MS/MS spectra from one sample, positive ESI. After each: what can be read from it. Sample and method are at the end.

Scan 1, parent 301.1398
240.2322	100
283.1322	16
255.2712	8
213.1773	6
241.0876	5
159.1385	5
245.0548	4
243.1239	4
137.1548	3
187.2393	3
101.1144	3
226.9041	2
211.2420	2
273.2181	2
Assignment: Composition C16H22NaO4+; not identified further. Another ion of the same compound would help confirm this. Elutes at 1183 s.

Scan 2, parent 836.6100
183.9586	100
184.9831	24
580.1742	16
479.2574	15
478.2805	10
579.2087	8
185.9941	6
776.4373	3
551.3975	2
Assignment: Best ion formula, uncertain: C44H86NO13+. A better scan would help confirm this. Some main peaks are unassigned, so the spectrum may be mixed. Elutes at 1213 s.

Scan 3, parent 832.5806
649.5168	100
146.9817	46	C2H5NaO4P+
627.5344	15
773.5090	14	C43H75NaO8P+
341.3047	9	C21H41O3+
489.2375	5	C25H39NaO6P+
832.5825	3	C46H84NNaO8P+ precursor
Assignment: Tentatively the lipid PC 38:4 (C46H84NO8P, [M+Na]+). Elutes at 1237 s.

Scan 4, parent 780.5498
597.4850	100
146.9817	93	C2H5NaO4P+
575.5035	51	C37H67O4+
721.4775	30	C39H71NaO8P+
780.5512	11	C42H80NNaO8P+ precursor
465.2375	6	C23H39NaO6P+
441.2373	2
Assignment: C42H80NNaO8P+; most likely C42H80NO8P as [M+Na]+. No structure assigned. Elutes at 1137 s.

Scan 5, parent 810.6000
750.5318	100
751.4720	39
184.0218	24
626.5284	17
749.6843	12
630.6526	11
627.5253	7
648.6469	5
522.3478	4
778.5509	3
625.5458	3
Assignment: Best ion formula, uncertain: C46H85NO8P+. Some main peaks are unassigned, so the spectrum may be mixed. Elutes at 1253 s.

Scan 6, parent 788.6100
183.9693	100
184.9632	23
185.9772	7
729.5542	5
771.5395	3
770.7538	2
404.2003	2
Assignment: Best ion formula, uncertain: C44H87NO8P+. A better scan would help confirm this. Some main peaks are unassigned, so the spectrum may be mixed. Elutes at 1245 s.

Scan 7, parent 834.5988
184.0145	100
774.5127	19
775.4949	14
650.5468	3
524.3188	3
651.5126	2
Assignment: Best ion formula, uncertain: C48H85NO8P+. A better scan would help confirm this. Elutes at 1208 s.

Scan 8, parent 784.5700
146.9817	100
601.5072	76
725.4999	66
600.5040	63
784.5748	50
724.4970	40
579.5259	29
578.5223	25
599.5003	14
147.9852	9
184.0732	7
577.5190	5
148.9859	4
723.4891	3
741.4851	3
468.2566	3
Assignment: Tentatively the lipid PC 34:1 (C42H82NO8P, [M+Na]+). What was isolated is the M+2 isotope of that ion. Elutes at 1233 s.

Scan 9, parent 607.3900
495.2657	100	C30H40O4P+
551.3285	27	C34H48O4P+
439.2031	24	C26H32O4P+
383.1402	2
607.3914	2	C38H56O4P+ precursor
Assignment: C38H56O4P+; most likely C38H55O4P as [M+H]+. No structure assigned. Elutes at 1261 s.
Candidates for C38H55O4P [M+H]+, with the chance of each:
CC(C)(C)c1ccc(OP(=O)(Oc2ccc(C(C)(C)C)cc2C(C)(C)C)Oc2ccc(C(C)(C)C)cc2C(C)(C)C)cc1 (in silico) 16%
(2-tert-butylphenyl) bis(2,4-ditert-butylphenyl) phosphate, CC(C)(C)c1ccc(OP(=O)(Oc2ccccc2C(C)(C)C)Oc2ccc(C(C)(C)C)cc2C(C)(C)C)c(C(C)(C)C)c1 4%
other 80%

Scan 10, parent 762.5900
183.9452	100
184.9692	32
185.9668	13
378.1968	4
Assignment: Best ion formula, uncertain: C42H83NO8P+. What was isolated is the M+2 isotope of that ion. Elutes at 1235 s.

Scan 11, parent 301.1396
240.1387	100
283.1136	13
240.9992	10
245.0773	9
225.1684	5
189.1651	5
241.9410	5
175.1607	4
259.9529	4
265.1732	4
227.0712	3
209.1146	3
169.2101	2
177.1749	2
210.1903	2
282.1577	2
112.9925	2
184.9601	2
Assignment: Best ion formula, uncertain: C16H22NaO4+. A better scan would help confirm this. Elutes at 1246 s.

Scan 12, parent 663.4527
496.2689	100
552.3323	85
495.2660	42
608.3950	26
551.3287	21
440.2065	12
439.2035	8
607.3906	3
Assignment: [M+H]+ of C42H63O4P; best candidate, uncertain: Tris(2,4-di-tert-butylphenyl)phosphate, CC(C)(C)c1ccc(OP(=O)(Oc2ccc(C(C)(C)C)cc2C(C)(C)C)Oc2ccc(C(C)(C)C)cc2C(C)(C)C)c(C(C)(C)C)c1. Elutes at 1260 s.

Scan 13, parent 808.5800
625.5166	100
146.9818	65	C2H5NaO4P+
749.5087	58	C41H75NaO8P+
808.5827	34	C44H84NNaO8P+ precursor
603.5349	32	C39H71O4+
626.5200	20
184.0733	20
750.5143	13
604.5386	7
465.2375	3
Assignment: Composition C44H84NNaO8P+; not identified further. Elutes at 1251 s.

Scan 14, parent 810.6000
184.0285	100	C8H9O3P+•
792.6656	21
629.6121	11
630.6504	9
647.6042	5
628.6515	3
648.6401	3
Assignment: Best ion formula, uncertain: C46H85NO8P+. A better scan would help confirm this. Elutes at 1182 s.

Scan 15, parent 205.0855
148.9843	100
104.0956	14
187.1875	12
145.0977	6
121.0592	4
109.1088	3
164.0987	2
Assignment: Best ion formula, uncertain: C12H13O3+. Some main peaks are unassigned, so the spectrum may be mixed. Elutes at 1159 s.

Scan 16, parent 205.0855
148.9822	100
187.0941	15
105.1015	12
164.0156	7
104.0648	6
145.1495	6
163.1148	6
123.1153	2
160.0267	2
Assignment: Best ion formula, uncertain: C12H13O3+. A better scan would help confirm this. Some main peaks are unassigned, so the spectrum may be mixed. Elutes at 1258 s.

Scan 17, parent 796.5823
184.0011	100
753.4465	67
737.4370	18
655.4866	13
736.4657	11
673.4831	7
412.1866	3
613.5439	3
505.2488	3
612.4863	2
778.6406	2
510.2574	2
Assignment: Best ion formula, uncertain: C45H83NO8P+. A better scan would help confirm this. Elutes at 1183 s.

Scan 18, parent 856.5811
673.5156	100
146.9817	31	C2H5NaO4P+
651.5342	18
797.5087	15	C45H75NaO8P+
513.2374	4
856.5826	3	C48H84NNaO8P+ precursor
469.2688	2
Assignment: Tentatively the lipid PC 40:6 (C48H84NO8P, [M+Na]+). Elutes at 1213 s.

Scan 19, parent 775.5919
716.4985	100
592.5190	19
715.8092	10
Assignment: Best ion formula, uncertain: C42H84N2O8P+. A better scan would help confirm this. Some main peaks are unassigned, so the spectrum may be mixed. Elutes at 1175 s.

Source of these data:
Acquired on: LTQ Velos ETD
Sample: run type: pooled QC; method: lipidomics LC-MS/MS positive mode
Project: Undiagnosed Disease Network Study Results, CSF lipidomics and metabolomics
